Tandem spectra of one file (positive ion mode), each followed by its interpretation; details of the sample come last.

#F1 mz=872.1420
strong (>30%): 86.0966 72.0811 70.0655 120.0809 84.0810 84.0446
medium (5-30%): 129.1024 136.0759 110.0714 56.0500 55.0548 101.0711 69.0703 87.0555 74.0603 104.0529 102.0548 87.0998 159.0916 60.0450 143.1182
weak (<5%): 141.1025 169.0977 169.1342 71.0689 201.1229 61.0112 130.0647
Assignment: Small ions: 159.0916 C10H11N2+, 143.1182 C7H15N2O+, 136.0759 C8H10NO+, 129.1024 C6H13N2O+, 120.0809 C8H10N+, 110.0714 C5H8N3+, 102.0548 C4H8NO2+, 101.0711 C4H9N2O+, 87.0555 C3H7N2O+, 86.0966 C5H12N+, 84.0810 C5H10N+, 84.0446 C4H6NO+, 74.0603 C3H8NO+, 72.0811 C4H10N+, 70.0655 C4H8N+, 69.0703 C5H9+, 60.0450 C2H6NO+, 56.0500 C3H6N+, 55.0548 C4H7+. Often a marker: 136.0759 (tyrosine immonium), 120.0809 (phenylalanine immonium), 86.0966 (leucine or isoleucine immonium); isomers are possible. No confident formula. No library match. Retention 279 s.

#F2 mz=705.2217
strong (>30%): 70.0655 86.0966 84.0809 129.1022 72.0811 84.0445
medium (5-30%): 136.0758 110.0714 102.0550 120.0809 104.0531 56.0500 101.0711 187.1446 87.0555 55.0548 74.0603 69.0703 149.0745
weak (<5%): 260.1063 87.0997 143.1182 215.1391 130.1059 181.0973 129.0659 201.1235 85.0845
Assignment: Small ions: 136.0758 C8H10NO+, 129.1022 C6H13N2O+, 120.0809 C8H10N+, 110.0714 C5H8N3+, 102.0550 C4H8NO2+, 101.0711 C4H9N2O+, 87.0555 C3H7N2O+, 86.0966 C5H12N+, 84.0809 C5H10N+, 84.0445 C4H6NO+, 74.0603 C3H8NO+, 72.0811 C4H10N+, 70.0655 C4H8N+, 69.0703 C5H9+, 56.0500 C3H6N+, 55.0548 C4H7+. Often a marker: 136.0758 (tyrosine immonium), 120.0809 (phenylalanine immonium), 110.0714 (histidine immonium); isomers are possible. No confident formula. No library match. Retention 285 s.

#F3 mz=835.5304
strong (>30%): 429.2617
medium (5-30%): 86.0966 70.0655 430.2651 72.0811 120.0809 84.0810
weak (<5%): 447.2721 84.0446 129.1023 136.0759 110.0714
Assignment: Small ions: 120.0809 C8H10N+, 86.0966 C5H12N+, 84.0810 C5H10N+, 72.0811 C4H10N+, 70.0655 C4H8N+. No confident formula. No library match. Retention 275 s.

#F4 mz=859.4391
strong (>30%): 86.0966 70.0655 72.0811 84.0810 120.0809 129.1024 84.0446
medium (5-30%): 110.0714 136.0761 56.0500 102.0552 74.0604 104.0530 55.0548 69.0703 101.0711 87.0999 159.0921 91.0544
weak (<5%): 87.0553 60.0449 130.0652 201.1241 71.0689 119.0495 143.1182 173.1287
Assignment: Small ions: 159.0921 C10H11N2+, 136.0761 C8H10NO+, 129.1024 C6H13N2O+, 120.0809 C8H10N+, 110.0714 C5H8N3+, 102.0552 C4H8NO2+, 101.0711 C4H9N2O+, 91.0544 C7H7+, 86.0966 C5H12N+, 84.0810 C5H10N+, 84.0446 C4H6NO+, 74.0604 C3H8NO+, 72.0811 C4H10N+, 70.0655 C4H8N+, 69.0703 C5H9+, 56.0500 C3H6N+, 55.0548 C4H7+. Often a marker: 136.0761 (tyrosine immonium), 120.0809 (phenylalanine immonium), 110.0714 (histidine immonium); isomers are possible. No confident formula. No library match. Retention 299 s.

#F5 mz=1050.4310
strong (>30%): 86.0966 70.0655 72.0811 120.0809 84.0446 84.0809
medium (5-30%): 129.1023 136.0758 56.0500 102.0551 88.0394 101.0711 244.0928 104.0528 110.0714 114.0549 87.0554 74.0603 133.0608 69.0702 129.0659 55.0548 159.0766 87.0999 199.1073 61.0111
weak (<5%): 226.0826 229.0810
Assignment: Small ions: 159.0766 C6H11N2O3+, 136.0758 C8H10NO+, 129.1023 C6H13N2O+, 129.0659 C5H9N2O2+, 120.0809 C8H10N+, 114.0549 C5H8NO2+, 110.0714 C5H8N3+, 102.0551 C4H8NO2+, 101.0711 C4H9N2O+, 88.0394 C3H6NO2+, 87.0554 C3H7N2O+, 86.0966 C5H12N+, 84.0809 C5H10N+, 84.0446 C4H6NO+, 74.0603 C3H8NO+, 72.0811 C4H10N+, 70.0655 C4H8N+, 69.0702 C5H9+, 56.0500 C3H6N+, 55.0548 C4H7+. Often a marker: 136.0758 (tyrosine immonium), 120.0809 (phenylalanine immonium), 86.0966 (leucine or isoleucine immonium); isomers are possible. No confident formula. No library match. Retention 289 s.

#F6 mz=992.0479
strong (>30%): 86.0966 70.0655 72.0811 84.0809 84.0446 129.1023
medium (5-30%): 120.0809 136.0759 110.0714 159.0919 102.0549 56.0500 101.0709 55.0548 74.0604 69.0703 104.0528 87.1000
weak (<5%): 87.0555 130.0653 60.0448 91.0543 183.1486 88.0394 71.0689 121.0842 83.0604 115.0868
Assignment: Small ions: 159.0919 C10H11N2+, 136.0759 C8H10NO+, 129.1023 C6H13N2O+, 120.0809 C8H10N+, 110.0714 C5H8N3+, 102.0549 C4H8NO2+, 101.0709 C4H9N2O+, 86.0966 C5H12N+, 84.0809 C5H10N+, 84.0446 C4H6NO+, 74.0604 C3H8NO+, 72.0811 C4H10N+, 70.0655 C4H8N+, 69.0703 C5H9+, 56.0500 C3H6N+, 55.0548 C4H7+. Often a marker: 136.0759 (tyrosine immonium), 120.0809 (phenylalanine immonium), 110.0714 (histidine immonium); isomers are possible. No confident formula. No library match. Retention 293 s.

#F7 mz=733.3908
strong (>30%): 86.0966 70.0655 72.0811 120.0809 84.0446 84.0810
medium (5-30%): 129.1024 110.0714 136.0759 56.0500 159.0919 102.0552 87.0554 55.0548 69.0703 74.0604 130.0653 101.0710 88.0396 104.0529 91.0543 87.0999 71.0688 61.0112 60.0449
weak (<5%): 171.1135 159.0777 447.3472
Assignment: Small ions: 159.0919 C10H11N2+, 136.0759 C8H10NO+, 130.0653 C9H8N+, 129.1024 C6H13N2O+, 120.0809 C8H10N+, 110.0714 C5H8N3+, 102.0552 C4H8NO2+, 101.0710 C4H9N2O+, 91.0543 C7H7+, 88.0396 C3H6NO2+, 87.0554 C3H7N2O+, 86.0966 C5H12N+, 84.0810 C5H10N+, 84.0446 C4H6NO+, 74.0604 C3H8NO+, 72.0811 C4H10N+, 70.0655 C4H8N+, 69.0703 C5H9+, 60.0449 C2H6NO+, 56.0500 C3H6N+, 55.0548 C4H7+. Often a marker: 136.0759 (tyrosine immonium), 120.0809 (phenylalanine immonium), 110.0714 (histidine immonium); isomers are possible. Tentative formulas, best first: C38H57N2O12+ 0.14. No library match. Retention 292 s.

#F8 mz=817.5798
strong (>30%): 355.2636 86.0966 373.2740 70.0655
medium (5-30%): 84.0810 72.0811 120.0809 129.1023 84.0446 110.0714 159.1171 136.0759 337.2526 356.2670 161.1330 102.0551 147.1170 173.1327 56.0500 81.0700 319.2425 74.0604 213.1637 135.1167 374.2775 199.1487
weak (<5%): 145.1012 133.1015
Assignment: Small ions: 173.1327 C13H17+, 161.1330 C12H17+, 159.1171 C12H15+, 147.1170 C11H15+, 136.0759 C8H10NO+, 135.1167 C10H15+, 129.1023 C6H13N2O+, 120.0809 C8H10N+, 110.0714 C5H8N3+, 102.0551 C4H8NO2+, 86.0966 C5H12N+, 84.0810 C5H10N+, 84.0446 C4H6NO+, 81.0700 C6H9+, 74.0604 C3H8NO+, 72.0811 C4H10N+, 70.0655 C4H8N+, 56.0500 C3H6N+. Often a marker: 136.0759 (tyrosine immonium), 120.0809 (phenylalanine immonium), 110.0714 (histidine immonium); isomers are possible. No confident formula. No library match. Retention 270 s.

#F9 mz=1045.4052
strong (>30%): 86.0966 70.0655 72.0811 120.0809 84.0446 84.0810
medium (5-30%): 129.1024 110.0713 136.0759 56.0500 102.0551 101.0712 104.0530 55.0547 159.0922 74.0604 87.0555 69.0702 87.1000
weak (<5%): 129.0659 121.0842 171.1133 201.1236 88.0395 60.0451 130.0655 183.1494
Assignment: Small ions: 159.0922 C10H11N2+, 136.0759 C8H10NO+, 129.1024 C6H13N2O+, 120.0809 C8H10N+, 110.0713 C5H8N3+, 102.0551 C4H8NO2+, 101.0712 C4H9N2O+, 87.0555 C3H7N2O+, 86.0966 C5H12N+, 84.0810 C5H10N+, 84.0446 C4H6NO+, 74.0604 C3H8NO+, 72.0811 C4H10N+, 70.0655 C4H8N+, 69.0702 C5H9+, 56.0500 C3H6N+, 55.0547 C4H7+. Often a marker: 136.0759 (tyrosine immonium), 120.0809 (phenylalanine immonium), 110.0713 (histidine immonium); isomers are possible. No confident formula. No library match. Retention 295 s.

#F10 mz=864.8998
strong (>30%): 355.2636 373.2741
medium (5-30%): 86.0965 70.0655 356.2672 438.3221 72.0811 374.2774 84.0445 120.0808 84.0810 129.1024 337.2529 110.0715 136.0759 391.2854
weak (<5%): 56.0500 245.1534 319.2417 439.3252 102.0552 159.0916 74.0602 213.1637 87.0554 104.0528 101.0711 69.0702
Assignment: Small ions: 136.0759 C8H10NO+, 129.1024 C6H13N2O+, 120.0808 C8H10N+, 110.0715 C5H8N3+, 86.0965 C5H12N+, 84.0810 C5H10N+, 84.0445 C4H6NO+, 72.0811 C4H10N+, 70.0655 C4H8N+. Often a marker: 86.0965 (leucine or isoleucine immonium), 70.0655 (proline immonium); isomers are possible. No confident formula. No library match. Retention 294 s.

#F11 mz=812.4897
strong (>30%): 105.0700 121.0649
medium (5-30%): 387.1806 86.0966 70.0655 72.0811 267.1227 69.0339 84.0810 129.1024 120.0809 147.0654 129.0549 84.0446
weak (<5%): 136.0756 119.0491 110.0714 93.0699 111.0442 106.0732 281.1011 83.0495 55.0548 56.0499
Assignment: Small ions: 147.0654 C6H11O4+, 129.1024 C6H13N2O+, 129.0549 C6H9O3+, 121.0649 C8H9O+, 120.0809 C8H10N+, 105.0700 C8H9+, 86.0966 C5H12N+, 84.0810 C5H10N+, 84.0446 C4H6NO+, 72.0811 C4H10N+, 70.0655 C4H8N+, 69.0339 C4H5O+. Often a marker: 86.0966 (leucine or isoleucine immonium); isomers are possible. No confident formula. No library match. Retention 303 s.

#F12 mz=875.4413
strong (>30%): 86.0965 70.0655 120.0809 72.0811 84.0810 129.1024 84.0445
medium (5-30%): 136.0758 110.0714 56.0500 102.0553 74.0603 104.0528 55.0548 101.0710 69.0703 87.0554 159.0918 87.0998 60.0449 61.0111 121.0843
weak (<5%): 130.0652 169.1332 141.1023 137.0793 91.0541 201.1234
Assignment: Small ions: 159.0918 C10H11N2+, 136.0758 C8H10NO+, 129.1024 C6H13N2O+, 120.0809 C8H10N+, 110.0714 C5H8N3+, 102.0553 C4H8NO2+, 101.0710 C4H9N2O+, 87.0554 C3H7N2O+, 86.0965 C5H12N+, 84.0810 C5H10N+, 84.0445 C4H6NO+, 74.0603 C3H8NO+, 72.0811 C4H10N+, 70.0655 C4H8N+, 69.0703 C5H9+, 60.0449 C2H6NO+, 56.0500 C3H6N+, 55.0548 C4H7+. Often a marker: 136.0758 (tyrosine immonium), 120.0809 (phenylalanine immonium), 110.0714 (histidine immonium); isomers are possible. No confident formula. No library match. Retention 304 s.

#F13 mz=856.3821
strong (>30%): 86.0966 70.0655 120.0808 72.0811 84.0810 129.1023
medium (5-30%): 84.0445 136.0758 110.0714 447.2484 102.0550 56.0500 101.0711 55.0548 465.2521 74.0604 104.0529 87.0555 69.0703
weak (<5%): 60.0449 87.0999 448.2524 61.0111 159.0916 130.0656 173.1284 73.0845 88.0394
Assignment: Small ions: 136.0758 C8H10NO+, 129.1023 C6H13N2O+, 120.0808 C8H10N+, 110.0714 C5H8N3+, 102.0550 C4H8NO2+, 101.0711 C4H9N2O+, 87.0555 C3H7N2O+, 86.0966 C5H12N+, 84.0810 C5H10N+, 84.0445 C4H6NO+, 74.0604 C3H8NO+, 72.0811 C4H10N+, 70.0655 C4H8N+, 69.0703 C5H9+, 56.0500 C3H6N+, 55.0548 C4H7+. Often a marker: 136.0758 (tyrosine immonium), 120.0808 (phenylalanine immonium), 110.0714 (histidine immonium); isomers are possible. No confident formula. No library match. Retention 303 s.

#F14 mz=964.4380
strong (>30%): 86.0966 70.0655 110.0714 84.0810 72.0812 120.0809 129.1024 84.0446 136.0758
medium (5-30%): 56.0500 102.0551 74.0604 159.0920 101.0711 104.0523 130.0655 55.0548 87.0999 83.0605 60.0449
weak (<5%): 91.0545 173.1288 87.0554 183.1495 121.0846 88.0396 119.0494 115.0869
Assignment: Small ions: 159.0920 C10H11N2+, 136.0758 C8H10NO+, 130.0655 C9H8N+, 129.1024 C6H13N2O+, 120.0809 C8H10N+, 110.0714 C5H8N3+, 102.0551 C4H8NO2+, 101.0711 C4H9N2O+, 86.0966 C5H12N+, 84.0810 C5H10N+, 84.0446 C4H6NO+, 83.0605 C4H7N2+, 74.0604 C3H8NO+, 72.0812 C4H10N+, 70.0655 C4H8N+, 60.0449 C2H6NO+, 56.0500 C3H6N+, 55.0548 C4H7+. Often a marker: 136.0758 (tyrosine immonium), 120.0809 (phenylalanine immonium), 110.0714 (histidine immonium); isomers are possible. No confident formula. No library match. Retention 271 s.

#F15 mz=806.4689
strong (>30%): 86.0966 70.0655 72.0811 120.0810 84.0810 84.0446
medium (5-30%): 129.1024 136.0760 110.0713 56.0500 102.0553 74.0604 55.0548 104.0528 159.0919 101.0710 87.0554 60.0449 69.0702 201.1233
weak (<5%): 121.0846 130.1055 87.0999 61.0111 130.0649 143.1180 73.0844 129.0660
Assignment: Small ions: 159.0919 C10H11N2+, 136.0760 C8H10NO+, 129.1024 C6H13N2O+, 120.0810 C8H10N+, 110.0713 C5H8N3+, 102.0553 C4H8NO2+, 101.0710 C4H9N2O+, 87.0554 C3H7N2O+, 86.0966 C5H12N+, 84.0810 C5H10N+, 84.0446 C4H6NO+, 74.0604 C3H8NO+, 72.0811 C4H10N+, 70.0655 C4H8N+, 69.0702 C5H9+, 60.0449 C2H6NO+, 56.0500 C3H6N+, 55.0548 C4H7+. Often a marker: 136.0760 (tyrosine immonium), 120.0810 (phenylalanine immonium), 110.0713 (histidine immonium); isomers are possible. No confident formula. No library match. Retention 304 s.

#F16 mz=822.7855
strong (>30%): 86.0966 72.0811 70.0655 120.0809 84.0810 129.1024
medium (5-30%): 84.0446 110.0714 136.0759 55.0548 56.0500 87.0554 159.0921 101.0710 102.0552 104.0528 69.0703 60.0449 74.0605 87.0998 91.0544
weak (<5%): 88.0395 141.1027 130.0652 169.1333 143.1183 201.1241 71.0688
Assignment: Small ions: 159.0921 C10H11N2+, 136.0759 C8H10NO+, 129.1024 C6H13N2O+, 120.0809 C8H10N+, 110.0714 C5H8N3+, 102.0552 C4H8NO2+, 101.0710 C4H9N2O+, 91.0544 C7H7+, 87.0554 C3H7N2O+, 86.0966 C5H12N+, 84.0810 C5H10N+, 84.0446 C4H6NO+, 74.0605 C3H8NO+, 72.0811 C4H10N+, 70.0655 C4H8N+, 69.0703 C5H9+, 60.0449 C2H6NO+, 56.0500 C3H6N+, 55.0548 C4H7+. Often a marker: 136.0759 (tyrosine immonium), 120.0809 (phenylalanine immonium), 110.0714 (histidine immonium); isomers are possible. No confident formula. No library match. Retention 276 s.

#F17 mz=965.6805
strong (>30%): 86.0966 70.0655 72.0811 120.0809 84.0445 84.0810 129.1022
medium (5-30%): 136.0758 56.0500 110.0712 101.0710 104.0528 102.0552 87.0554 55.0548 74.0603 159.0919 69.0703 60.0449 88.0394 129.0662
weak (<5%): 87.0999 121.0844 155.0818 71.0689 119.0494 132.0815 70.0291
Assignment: Small ions: 159.0919 C10H11N2+, 136.0758 C8H10NO+, 129.1022 C6H13N2O+, 129.0662 C5H9N2O2+, 120.0809 C8H10N+, 110.0712 C5H8N3+, 102.0552 C4H8NO2+, 101.0710 C4H9N2O+, 88.0394 C3H6NO2+, 87.0554 C3H7N2O+, 86.0966 C5H12N+, 84.0810 C5H10N+, 84.0445 C4H6NO+, 74.0603 C3H8NO+, 72.0811 C4H10N+, 70.0655 C4H8N+, 69.0703 C5H9+, 60.0449 C2H6NO+, 56.0500 C3H6N+, 55.0548 C4H7+. Often a marker: 136.0758 (tyrosine immonium), 120.0809 (phenylalanine immonium), 86.0966 (leucine or isoleucine immonium); isomers are possible. No confident formula. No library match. Retention 283 s.

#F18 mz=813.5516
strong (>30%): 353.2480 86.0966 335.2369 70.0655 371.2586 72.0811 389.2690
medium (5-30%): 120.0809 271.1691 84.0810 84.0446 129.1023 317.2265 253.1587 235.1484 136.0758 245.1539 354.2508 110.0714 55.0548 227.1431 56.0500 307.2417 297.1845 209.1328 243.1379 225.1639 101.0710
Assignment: Small ions: 136.0758 C8H10NO+, 129.1023 C6H13N2O+, 120.0809 C8H10N+, 110.0714 C5H8N3+, 101.0710 C4H9N2O+, 86.0966 C5H12N+, 84.0810 C5H10N+, 84.0446 C4H6NO+, 72.0811 C4H10N+, 70.0655 C4H8N+, 56.0500 C3H6N+, 55.0548 C4H7+. Often a marker: 120.0809 (phenylalanine immonium), 86.0966 (leucine or isoleucine immonium), 84.0810 (lysine or pipecolate immonium); isomers are possible. No confident formula. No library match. Retention 275 s.

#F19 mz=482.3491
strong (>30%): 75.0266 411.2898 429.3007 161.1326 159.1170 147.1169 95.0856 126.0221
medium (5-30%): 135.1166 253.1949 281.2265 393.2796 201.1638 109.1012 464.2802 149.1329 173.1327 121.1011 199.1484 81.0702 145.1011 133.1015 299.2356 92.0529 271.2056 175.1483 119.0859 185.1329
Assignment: C27H48NO6+; most likely C27H44O6 as [M+NH4]+. No structure assigned. Class: Steroids and steroid derivatives. Estimated probability 0.89. Retention 291 s.
Peaks:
- 429.3007 C27H41O4+ loss of 2 H2O + NH3
- 411.2898 C27H39O3+ loss of H9NO3
- 393.2796 C27H37O2+ loss of H11NO4
- 253.1949 C19H25+
- 201.1638 C15H21+
- 199.1484 C15H19+
- 185.1329 C14H17+
- 175.1483 C13H19+
- 173.1327 C13H17+
- 161.1326 C12H17+
- 159.1170 C12H15+
- 149.1329 C11H17+
- 147.1169 C11H15+
- 145.1011 C11H13+
- 135.1166 C10H15+
- 133.1015 C10H13+
- 121.1011 C9H13+
- 119.0859 C9H11+
- 109.1012 C8H13+
- 95.0856 C7H11+
- 81.0702 C6H9+
